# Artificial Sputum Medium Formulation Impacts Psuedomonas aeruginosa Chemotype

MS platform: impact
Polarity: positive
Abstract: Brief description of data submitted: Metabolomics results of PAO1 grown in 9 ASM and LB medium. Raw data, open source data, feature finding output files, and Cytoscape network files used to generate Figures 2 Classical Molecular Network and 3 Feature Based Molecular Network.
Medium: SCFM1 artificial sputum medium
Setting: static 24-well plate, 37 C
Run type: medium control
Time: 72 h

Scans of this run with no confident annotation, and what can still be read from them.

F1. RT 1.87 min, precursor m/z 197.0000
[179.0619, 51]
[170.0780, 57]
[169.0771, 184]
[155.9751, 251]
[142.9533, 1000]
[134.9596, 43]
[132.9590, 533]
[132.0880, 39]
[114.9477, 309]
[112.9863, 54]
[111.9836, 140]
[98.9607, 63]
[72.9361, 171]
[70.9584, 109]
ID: Likely inorganic or metal-containing ion. Confidence 0.80.

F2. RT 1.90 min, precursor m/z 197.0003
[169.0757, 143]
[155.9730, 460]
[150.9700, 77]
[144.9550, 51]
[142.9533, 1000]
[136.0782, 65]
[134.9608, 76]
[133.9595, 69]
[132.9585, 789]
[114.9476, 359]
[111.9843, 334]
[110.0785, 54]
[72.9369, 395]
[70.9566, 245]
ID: Likely inorganic or metal-containing ion. Confidence 0.80.

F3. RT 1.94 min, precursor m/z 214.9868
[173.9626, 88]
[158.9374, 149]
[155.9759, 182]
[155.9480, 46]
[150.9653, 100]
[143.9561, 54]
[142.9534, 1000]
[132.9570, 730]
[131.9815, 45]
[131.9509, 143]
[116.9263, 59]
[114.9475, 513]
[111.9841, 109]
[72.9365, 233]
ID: Likely inorganic or metal-containing ion. Confidence 0.80.

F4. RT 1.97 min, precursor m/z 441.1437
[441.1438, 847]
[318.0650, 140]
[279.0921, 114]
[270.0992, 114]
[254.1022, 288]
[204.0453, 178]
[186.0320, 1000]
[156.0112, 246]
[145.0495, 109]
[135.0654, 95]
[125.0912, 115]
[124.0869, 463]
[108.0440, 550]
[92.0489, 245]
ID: [M+H]+ of C18H24N4O7S, probably Cc1cc(C)nc(NS(=O)(=O)c2ccc(NC3OC(CO)C(O)C(O)C3O)cc2)n1. Confidence 0.77.
Annotated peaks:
  92.0489 = C6H6N+
  108.0440 = C6H6NO+
  124.0869 = C6H10N3+ (*Nc1nc(C)cc(C)n1)
  156.0112 = C6H6NO2S+
  254.1022 = C12H16NO5+ (*c1ccc(NC2OC(CO)C(O)C(O)C2O)cc1)
  270.0992 = C9H20NO6S+ (loss of C9H5N3O)
  318.0650 = C12H16NO7S+ (*S(=O)(=O)c1ccc(NC2OC(CO)C(O)C(O)C2O)cc1)
  441.1438 = precursor
Candidates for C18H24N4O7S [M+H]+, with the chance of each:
  Cc1cc(C)nc(NS(=O)(=O)c2ccc(NC3OC(CO)C(O)C(O)C3O)cc2)n1, p=0.77
  none of these, p=0.23

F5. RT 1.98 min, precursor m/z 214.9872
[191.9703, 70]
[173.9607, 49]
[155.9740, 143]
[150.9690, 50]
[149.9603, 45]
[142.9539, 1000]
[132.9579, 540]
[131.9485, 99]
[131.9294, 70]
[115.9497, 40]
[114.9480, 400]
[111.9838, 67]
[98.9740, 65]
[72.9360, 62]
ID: Likely inorganic or metal-containing ion. Confidence 0.80.

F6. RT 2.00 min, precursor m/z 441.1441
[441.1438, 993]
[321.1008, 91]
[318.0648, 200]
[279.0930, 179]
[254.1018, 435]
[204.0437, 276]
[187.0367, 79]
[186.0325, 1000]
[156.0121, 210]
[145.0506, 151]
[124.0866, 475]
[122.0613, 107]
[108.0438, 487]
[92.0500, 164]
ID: [M+H]+ of C18H24N4O7S, probably Cc1cc(C)nc(NS(=O)(=O)c2ccc(NC3OC(CO)C(O)C(O)C3O)cc2)n1. Likely class: Benzene and substituted derivatives. Confidence 0.77.
Annotated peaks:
  92.0500 = C6H6N+
  108.0438 = C6H6NO+
  124.0866 = C6H10N3+ (*Nc1nc(C)cc(C)n1)
  145.0506 = C7H5N4+
  254.1018 = C12H16NO5+ (*c1ccc(NC2OC(CO)C(O)C(O)C2O)cc1)
  318.0648 = C12H16NO7S+ (*S(=O)(=O)c1ccc(NC2OC(CO)C(O)C(O)C2O)cc1)
  441.1438 = precursor
Candidates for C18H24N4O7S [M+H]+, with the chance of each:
  Cc1cc(C)nc(NS(=O)(=O)c2ccc(NC3OC(CO)C(O)C(O)C3O)cc2)n1, p=0.77
  none of these, p=0.23

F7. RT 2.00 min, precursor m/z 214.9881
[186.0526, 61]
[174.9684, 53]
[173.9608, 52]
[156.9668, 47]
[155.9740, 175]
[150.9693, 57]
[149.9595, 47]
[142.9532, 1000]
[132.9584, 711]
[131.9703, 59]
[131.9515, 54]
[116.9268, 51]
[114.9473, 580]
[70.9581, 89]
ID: Likely inorganic or metal-containing ion. Confidence 0.80.

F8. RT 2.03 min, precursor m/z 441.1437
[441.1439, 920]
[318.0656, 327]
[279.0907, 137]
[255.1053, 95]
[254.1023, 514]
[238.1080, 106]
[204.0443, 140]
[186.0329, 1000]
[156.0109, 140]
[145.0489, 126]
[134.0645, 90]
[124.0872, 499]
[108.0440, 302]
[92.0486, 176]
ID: [M+H]+ of C18H24N4O7S, probably Cc1cc(C)nc(NS(=O)(=O)c2ccc(NC3OC(CO)C(O)C(O)C3O)cc2)n1. Likely class: Benzene and substituted derivatives. Confidence 0.76.
Annotated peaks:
  92.0486 = C6H6N+
  108.0440 = C6H6NO+
  124.0872 = C6H10N3+ (*Nc1nc(C)cc(C)n1)
  145.0489 = C6H9O4+
  156.0109 = C6H6NO2S+
  254.1023 = C12H16NO5+ (*c1ccc(NC2OC(CO)C(O)C(O)C2O)cc1)
  279.0907 = C12H15N4O2S+ (*Nc1ccc(S(=O)(=O)Nc2nc(C)cc(C)n2)cc1)
  441.1439 = precursor
Candidates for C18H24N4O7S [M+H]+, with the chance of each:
  Cc1cc(C)nc(NS(=O)(=O)c2ccc(NC3OC(CO)C(O)C(O)C3O)cc2)n1, p=0.76
  none of these, p=0.24

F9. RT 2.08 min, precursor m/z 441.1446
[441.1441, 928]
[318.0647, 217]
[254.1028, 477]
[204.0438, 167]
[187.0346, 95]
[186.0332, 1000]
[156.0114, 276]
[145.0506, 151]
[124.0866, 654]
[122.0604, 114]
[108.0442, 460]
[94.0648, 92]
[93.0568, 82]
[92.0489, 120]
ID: [M+H]+ of C18H24N4O7S, probably Cc1cc(C)nc(NS(=O)(=O)c2ccc(NC3OC(CO)C(O)C(O)C3O)cc2)n1. Confidence 0.77.
Annotated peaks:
  92.0489 = C6H6N+
  94.0648 = C6H8N+
  108.0442 = C6H6NO+
  122.0604 = C7H8NO+
  124.0866 = C6H10N3+ (*Nc1nc(C)cc(C)n1)
  145.0506 = C7H5N4+
  156.0114 = C6H6NO2S+
  318.0647 = C12H16NO7S+ (*S(=O)(=O)c1ccc(NC2OC(CO)C(O)C(O)C2O)cc1)
  441.1441 = precursor
Candidates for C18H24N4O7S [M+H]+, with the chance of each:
  Cc1cc(C)nc(NS(=O)(=O)c2ccc(NC3OC(CO)C(O)C(O)C3O)cc2)n1, p=0.77
  none of these, p=0.23

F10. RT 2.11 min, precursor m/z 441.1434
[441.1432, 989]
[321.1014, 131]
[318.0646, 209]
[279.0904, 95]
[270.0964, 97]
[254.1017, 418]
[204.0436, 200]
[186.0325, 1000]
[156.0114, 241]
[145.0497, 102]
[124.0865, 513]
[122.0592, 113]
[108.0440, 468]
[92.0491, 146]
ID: [M+H]+ of C18H24N4O7S, probably Cc1cc(C)nc(NS(=O)(=O)c2ccc(NC3OC(CO)C(O)C(O)C3O)cc2)n1. Confidence 0.77.
Annotated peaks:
  92.0491 = C6H6N+
  108.0440 = C6H6NO+
  122.0592 = C7H8NO+
  124.0865 = C6H10N3+ (*Nc1nc(C)cc(C)n1)
  156.0114 = C6H6NO2S+
  254.1017 = C12H16NO5+ (*c1ccc(NC2OC(CO)C(O)C(O)C2O)cc1)
  270.0964 = C12H16NO6+ (loss of C6H9N3OS)
  279.0904 = C12H15N4O2S+ (*Nc1ccc(S(=O)(=O)Nc2nc(C)cc(C)n2)cc1)
  318.0646 = C12H16NO7S+ (*S(=O)(=O)c1ccc(NC2OC(CO)C(O)C(O)C2O)cc1)
  441.1432 = precursor
Candidates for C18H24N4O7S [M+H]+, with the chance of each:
  Cc1cc(C)nc(NS(=O)(=O)c2ccc(NC3OC(CO)C(O)C(O)C3O)cc2)n1, p=0.77
  none of these, p=0.23

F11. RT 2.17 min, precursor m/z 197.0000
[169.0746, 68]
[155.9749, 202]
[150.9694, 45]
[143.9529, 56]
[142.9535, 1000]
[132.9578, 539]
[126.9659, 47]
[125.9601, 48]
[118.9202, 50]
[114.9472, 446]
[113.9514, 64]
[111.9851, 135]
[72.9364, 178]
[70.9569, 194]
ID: Likely inorganic or metal-containing ion. Confidence 0.80.

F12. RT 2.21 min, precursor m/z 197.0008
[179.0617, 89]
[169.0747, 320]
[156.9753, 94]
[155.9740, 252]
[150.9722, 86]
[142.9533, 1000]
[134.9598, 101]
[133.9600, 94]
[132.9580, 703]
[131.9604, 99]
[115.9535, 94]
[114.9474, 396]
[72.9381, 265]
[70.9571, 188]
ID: Likely inorganic or metal-containing ion. Confidence 0.80.

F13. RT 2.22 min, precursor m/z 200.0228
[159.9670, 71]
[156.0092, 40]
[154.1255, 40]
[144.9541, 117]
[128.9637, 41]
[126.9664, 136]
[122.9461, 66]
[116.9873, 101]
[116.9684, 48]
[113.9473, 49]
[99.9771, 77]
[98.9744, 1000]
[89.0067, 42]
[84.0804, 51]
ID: Likely inorganic or metal-containing ion. Confidence 0.80.

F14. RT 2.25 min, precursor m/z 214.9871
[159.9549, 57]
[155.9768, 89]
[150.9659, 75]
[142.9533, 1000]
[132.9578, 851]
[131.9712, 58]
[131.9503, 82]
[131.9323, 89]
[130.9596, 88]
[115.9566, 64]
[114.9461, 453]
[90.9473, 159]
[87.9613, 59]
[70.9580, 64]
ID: Likely inorganic or metal-containing ion. Confidence 0.80.

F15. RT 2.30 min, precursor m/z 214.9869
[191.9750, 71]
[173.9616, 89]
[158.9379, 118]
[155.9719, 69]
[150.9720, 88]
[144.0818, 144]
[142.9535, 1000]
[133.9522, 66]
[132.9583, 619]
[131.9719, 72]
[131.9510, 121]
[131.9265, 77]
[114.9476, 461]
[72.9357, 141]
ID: Likely inorganic or metal-containing ion. Confidence 0.80.

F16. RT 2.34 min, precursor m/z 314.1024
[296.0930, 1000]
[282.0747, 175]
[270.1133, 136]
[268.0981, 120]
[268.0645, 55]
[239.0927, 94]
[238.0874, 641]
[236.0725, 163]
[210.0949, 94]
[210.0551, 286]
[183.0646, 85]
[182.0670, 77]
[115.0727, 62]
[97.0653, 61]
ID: Best ion formula, uncertain: C17H16NO5+. A better scan would help confirm this. Confidence 0.87.
Annotated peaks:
  97.0653 = C6H9O+
  183.0646 = C9H11O4+ (loss of C8H5NO)
  210.0551 = C13H8NO2+ (loss of C4H8O3)
  238.0874 = C15H12NO2+ (loss of C2H4O3)
  268.0981 = C16H14NO3+ (loss of CH2O2)
  270.1133 = C16H16NO3+ (loss of CO2)
  282.0747 = C16H12NO4+ (loss of CH4O)
  296.0930 = C17H14NO4+ (loss of H2O)

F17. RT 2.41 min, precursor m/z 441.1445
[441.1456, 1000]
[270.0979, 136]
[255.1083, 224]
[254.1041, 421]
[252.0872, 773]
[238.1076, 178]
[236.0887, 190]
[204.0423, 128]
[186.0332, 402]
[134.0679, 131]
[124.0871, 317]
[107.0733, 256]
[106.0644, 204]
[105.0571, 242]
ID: [M+H]+ of C18H24N4O7S; best candidate, uncertain: Cc1cc(C)nc(NS(=O)(=O)c2ccc(NC3OC(CO)C(O)C(O)C3O)cc2)n1. Likely class: Benzene and substituted derivatives. A better scan would help confirm this. Confidence 0.65.
Annotated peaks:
  106.0644 = C7H8N+
  124.0871 = C6H10N3+
  238.1076 = C12H16NO4+
  254.1041 = C9H20NO5S+ (loss of C9H5N3O2)
  255.1083 = C10H15N4O4+ (loss of C8H10O3S)
  441.1456 = precursor
Candidates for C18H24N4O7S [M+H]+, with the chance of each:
  Cc1cc(C)nc(NS(=O)(=O)c2ccc(NC3OC(CO)C(O)C(O)C3O)cc2)n1, p=0.65
  none of these, p=0.35

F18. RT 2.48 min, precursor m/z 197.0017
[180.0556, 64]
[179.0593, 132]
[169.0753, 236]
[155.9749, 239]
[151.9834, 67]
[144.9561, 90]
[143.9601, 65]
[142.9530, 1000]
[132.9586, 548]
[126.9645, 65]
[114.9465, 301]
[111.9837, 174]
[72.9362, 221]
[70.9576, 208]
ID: Likely inorganic or metal-containing ion. Confidence 0.80.

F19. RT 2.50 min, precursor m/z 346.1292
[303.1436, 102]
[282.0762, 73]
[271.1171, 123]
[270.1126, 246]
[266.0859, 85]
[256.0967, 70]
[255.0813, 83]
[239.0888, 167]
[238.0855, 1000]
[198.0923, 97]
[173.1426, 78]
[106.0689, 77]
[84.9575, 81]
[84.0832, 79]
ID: Best ion formula, uncertain: C18H20NO6+. A better scan would help confirm this. Confidence 0.76.
Annotated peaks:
  198.0923 = C13H12NO+ (loss of C5H8O5)
  238.0855 = C15H12NO2+ (loss of C3H8O4)
  256.0967 = C15H14NO3+ (loss of C3H6O3)
  270.1126 = C16H16NO3+ (loss of C2H4O3)
  282.0762 = C16H12NO4+ (loss of C2H8O2)

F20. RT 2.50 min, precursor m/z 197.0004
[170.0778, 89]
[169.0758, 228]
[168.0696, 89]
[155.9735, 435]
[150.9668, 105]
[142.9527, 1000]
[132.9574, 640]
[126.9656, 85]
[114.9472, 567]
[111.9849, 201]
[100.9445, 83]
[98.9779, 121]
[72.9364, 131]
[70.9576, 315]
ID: Likely inorganic or metal-containing ion. Confidence 0.80.

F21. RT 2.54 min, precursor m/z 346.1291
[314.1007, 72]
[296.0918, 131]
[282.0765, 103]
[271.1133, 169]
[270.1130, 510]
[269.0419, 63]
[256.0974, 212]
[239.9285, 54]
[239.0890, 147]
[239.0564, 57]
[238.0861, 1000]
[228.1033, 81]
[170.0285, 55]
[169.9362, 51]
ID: Likely metal adduct ion. Confidence 0.74.

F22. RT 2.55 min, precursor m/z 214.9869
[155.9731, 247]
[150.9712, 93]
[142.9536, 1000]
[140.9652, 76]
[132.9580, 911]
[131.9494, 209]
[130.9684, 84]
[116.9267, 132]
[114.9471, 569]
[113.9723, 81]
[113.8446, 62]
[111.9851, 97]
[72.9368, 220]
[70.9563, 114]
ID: Likely inorganic or metal-containing ion. Confidence 0.80.

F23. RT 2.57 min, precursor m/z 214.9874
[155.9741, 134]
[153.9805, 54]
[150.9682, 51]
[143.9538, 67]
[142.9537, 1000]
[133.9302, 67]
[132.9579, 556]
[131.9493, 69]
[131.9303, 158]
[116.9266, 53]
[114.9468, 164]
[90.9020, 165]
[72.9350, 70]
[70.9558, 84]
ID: Likely inorganic or metal-containing ion. Confidence 0.80.

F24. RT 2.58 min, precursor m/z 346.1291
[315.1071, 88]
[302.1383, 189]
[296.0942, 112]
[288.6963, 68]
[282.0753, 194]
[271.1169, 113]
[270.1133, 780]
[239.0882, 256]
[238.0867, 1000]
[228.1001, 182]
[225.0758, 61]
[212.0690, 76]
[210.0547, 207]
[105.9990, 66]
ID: C18H20NO6+; most likely C18H19NO6 as [M+H]+. No structure assigned. Confidence 0.90.
Annotated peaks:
  210.0547 = C13H8NO2+ (loss of C5H12O4)
  212.0690 = C13H10NO2+ (loss of C5H10O4)
  225.0758 = C11H13O5+ (loss of C7H7NO)
  228.1001 = C14H14NO2+ (loss of C4H6O4)
  238.0867 = C15H12NO2+ (loss of C3H8O4)
  270.1133 = C16H16NO3+ (loss of C2H4O3)
  282.0753 = C16H12NO4+ (loss of C2H8O2)
  302.1383 = C17H20NO4+ (loss of CO2)
Candidates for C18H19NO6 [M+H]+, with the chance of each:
  COC(=O)C1=C(C)N=C(C)C(C(=O)O)C1c1ccccc1C(=O)OC (in silico), p=0.08
  COC(=O)c1c(C)nc(C)c(C(=O)O)c1-c1cccc(OC)c1OC, p=0.06
  none of these, p=0.86

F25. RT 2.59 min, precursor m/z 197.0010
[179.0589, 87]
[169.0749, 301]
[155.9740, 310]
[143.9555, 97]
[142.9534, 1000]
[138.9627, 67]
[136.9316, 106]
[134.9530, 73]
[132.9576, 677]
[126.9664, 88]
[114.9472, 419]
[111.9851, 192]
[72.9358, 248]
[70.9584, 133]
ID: Likely inorganic or metal-containing ion. Confidence 0.80.

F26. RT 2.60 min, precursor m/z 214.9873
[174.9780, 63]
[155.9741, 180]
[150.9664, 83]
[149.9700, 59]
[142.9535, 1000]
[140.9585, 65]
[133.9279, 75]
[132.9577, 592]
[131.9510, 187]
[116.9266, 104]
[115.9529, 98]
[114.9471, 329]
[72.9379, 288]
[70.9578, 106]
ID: Likely inorganic or metal-containing ion. Confidence 0.80.

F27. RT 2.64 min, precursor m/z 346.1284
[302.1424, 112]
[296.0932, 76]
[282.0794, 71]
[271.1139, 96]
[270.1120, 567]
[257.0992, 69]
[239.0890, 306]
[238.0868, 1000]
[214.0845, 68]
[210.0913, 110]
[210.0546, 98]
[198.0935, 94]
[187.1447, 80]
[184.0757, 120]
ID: Best ion formula, uncertain: C18H20NO6+. Confidence 0.54.
Annotated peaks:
  184.0757 = C12H10NO+ (loss of C6H10O5)
  210.0546 = C13H8NO2+ (loss of C5H12O4)
  210.0913 = C14H12NO+ (loss of C4H8O5)
  214.0845 = C13H12NO2+ (loss of C5H8O4)
  238.0868 = C15H12NO2+ (loss of C3H8O4)
  257.0992 = C12H17O6+ (loss of C6H3N)
  270.1120 = C16H16NO3+ (loss of C2H4O3)
  296.0932 = C17H14NO4+ (loss of CH6O2)
Candidates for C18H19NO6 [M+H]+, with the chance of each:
  COCCN1C(=O)C(=Cc2ccc(C(=O)O)cc2)C(C(=O)OC)=C1C, p=0.34
  none of these, p=0.66

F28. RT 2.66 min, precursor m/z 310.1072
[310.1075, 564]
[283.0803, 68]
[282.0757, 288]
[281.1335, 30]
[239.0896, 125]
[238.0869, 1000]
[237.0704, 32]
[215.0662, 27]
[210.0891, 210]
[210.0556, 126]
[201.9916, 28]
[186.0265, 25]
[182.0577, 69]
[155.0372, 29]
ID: Best ion formula, uncertain: C18H16NO4+. Confidence 0.58.
Annotated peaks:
  210.0556 = C13H8NO2+ (loss of C5H8O2)
  210.0891 = C14H12NO+ (loss of C4H4O3)
  238.0869 = C15H12NO2+ (loss of C3H4O2)
  282.0757 = C16H12NO4+ (loss of C2H4)
  310.1075 = precursor

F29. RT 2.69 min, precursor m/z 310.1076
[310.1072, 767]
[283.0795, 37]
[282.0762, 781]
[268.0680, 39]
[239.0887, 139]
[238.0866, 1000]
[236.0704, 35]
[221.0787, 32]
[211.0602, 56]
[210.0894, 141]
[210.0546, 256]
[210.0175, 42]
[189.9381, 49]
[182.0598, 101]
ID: Best ion formula, uncertain: C18H16NO4+. Confidence 0.58.
Annotated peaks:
  182.0598 = C12H8NO+ (loss of C6H8O3)
  210.0546 = C13H8NO2+ (loss of C5H8O2)
  210.0894 = C14H12NO+ (loss of C4H4O3)
  238.0866 = C15H12NO2+ (loss of C3H4O2)
  282.0762 = C16H12NO4+ (loss of C2H4)
  310.1072 = precursor
